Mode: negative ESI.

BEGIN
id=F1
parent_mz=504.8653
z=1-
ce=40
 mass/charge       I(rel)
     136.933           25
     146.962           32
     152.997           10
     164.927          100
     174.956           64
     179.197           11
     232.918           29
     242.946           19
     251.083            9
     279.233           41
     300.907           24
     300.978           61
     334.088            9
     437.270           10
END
Likely inorganic or metal-containing ion. Confidence 0.80. Retention 11.4 min.

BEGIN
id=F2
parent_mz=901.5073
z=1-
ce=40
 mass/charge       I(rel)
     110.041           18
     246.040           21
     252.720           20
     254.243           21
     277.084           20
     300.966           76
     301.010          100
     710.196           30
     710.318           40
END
Tentative composition C46H78O15P-. This ion alone may not settle the call. Retention 11.3 min.

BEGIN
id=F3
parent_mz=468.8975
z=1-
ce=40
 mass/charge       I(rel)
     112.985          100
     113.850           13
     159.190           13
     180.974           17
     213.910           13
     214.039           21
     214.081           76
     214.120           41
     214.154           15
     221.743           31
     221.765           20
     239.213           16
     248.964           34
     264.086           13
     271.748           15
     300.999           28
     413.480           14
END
Likely inorganic or metal-containing ion. A better scan would help confirm this. Confidence 0.78. The spectrum may be mixed. Retention 11.4 min.

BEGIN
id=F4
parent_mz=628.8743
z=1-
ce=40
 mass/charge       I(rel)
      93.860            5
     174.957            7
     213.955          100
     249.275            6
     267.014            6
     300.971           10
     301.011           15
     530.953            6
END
Likely inorganic or metal-containing ion. Confidence 0.65. Retention 11.4 min.

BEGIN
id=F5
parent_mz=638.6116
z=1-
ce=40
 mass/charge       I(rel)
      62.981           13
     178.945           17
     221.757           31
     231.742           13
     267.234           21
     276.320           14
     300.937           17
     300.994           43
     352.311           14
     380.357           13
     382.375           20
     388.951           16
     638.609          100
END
Tentative composition C40H80NO4-. A better scan would help confirm this. Much of the strong signal is not assigned to this ion. Retention 11.3 min.

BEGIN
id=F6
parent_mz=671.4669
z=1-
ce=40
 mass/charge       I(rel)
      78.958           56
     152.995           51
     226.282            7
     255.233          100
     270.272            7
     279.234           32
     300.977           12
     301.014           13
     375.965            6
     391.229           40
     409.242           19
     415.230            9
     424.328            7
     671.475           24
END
Tentative composition C37H68O8P-. A better scan would help confirm this. Retention 11.3 min.

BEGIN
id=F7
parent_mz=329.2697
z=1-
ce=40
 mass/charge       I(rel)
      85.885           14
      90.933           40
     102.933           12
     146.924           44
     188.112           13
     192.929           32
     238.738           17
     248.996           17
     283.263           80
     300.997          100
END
Precursor loses CH2O2 to 283.263. Tentative composition C19H37O4-. Much of the strong signal is not assigned to this ion. Retention 11.2 min.

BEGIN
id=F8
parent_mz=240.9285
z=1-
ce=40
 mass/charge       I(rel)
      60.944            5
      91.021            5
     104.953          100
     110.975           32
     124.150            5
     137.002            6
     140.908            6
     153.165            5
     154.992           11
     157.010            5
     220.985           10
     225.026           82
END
Likely inorganic or metal-containing ion. Confidence 0.80. The spectrum may be mixed. Retention 11.2 min.

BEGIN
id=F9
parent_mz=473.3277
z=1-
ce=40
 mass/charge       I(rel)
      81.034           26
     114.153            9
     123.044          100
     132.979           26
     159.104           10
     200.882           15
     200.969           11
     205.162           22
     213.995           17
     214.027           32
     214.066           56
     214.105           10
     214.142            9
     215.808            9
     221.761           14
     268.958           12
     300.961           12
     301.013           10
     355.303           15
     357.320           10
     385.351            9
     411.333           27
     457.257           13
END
Tentative composition C29H45O5-. A better scan would help confirm this. The spectrum may be mixed. Retention 11.3 min.

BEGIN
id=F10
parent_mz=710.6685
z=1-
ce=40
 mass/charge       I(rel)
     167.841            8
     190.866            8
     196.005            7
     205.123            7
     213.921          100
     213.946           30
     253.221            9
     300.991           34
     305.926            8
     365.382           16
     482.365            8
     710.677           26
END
Tentative composition C44H88NO5-. A better scan would help confirm this. Much of the strong signal is not assigned to this ion. Retention 11.4 min.

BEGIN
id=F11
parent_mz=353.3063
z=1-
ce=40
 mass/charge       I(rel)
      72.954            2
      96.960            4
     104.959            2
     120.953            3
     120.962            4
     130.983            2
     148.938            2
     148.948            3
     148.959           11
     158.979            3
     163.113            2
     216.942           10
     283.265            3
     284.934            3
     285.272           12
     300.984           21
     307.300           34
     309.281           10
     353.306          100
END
Tentative composition C22H41O3-. Retention 11.3 min.

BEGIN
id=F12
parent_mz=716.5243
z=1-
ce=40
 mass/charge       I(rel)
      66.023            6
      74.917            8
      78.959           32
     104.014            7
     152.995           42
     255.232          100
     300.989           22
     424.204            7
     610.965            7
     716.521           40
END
The ion is C39H75NO8P-. Retention 11.4 min.

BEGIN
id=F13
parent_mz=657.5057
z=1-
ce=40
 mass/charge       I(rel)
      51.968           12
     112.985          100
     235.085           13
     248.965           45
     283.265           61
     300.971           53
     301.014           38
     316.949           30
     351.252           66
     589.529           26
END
Likely inorganic or metal-containing ion. Confidence 0.80. The spectrum may be mixed. Retention 11.2 min.

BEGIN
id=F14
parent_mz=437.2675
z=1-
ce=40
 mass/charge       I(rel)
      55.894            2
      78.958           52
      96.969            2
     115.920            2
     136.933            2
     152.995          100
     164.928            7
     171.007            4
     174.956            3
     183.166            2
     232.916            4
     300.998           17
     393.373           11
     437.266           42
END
Tentatively the lipid LPA 18:0 (C21H43O7P, [M-H]-). Confidence 0.64. Retention 11.3 min.

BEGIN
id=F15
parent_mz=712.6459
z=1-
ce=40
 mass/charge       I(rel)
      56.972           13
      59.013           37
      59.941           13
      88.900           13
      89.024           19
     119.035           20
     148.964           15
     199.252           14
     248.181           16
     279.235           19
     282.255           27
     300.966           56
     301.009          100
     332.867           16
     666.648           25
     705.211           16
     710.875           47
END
Tentative composition C43H86NO6-. Much of the strong signal is not assigned to this ion. The spectrum may be mixed. Retention 11.3 min.

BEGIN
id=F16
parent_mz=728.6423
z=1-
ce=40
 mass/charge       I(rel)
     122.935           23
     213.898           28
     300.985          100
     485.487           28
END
Tentative composition C43H86NO7-. This ion alone may not settle the call. Much of the strong signal is not assigned to this ion. Retention 11.3 min.

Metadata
Species: Triticum aestivum
Acquired on: Thermo Q Exactive HF-X Orbitrap
Material: grain
Extract: 80% methanol
Method: negative polarity, C18
Strain: Zhoumai 22
Sample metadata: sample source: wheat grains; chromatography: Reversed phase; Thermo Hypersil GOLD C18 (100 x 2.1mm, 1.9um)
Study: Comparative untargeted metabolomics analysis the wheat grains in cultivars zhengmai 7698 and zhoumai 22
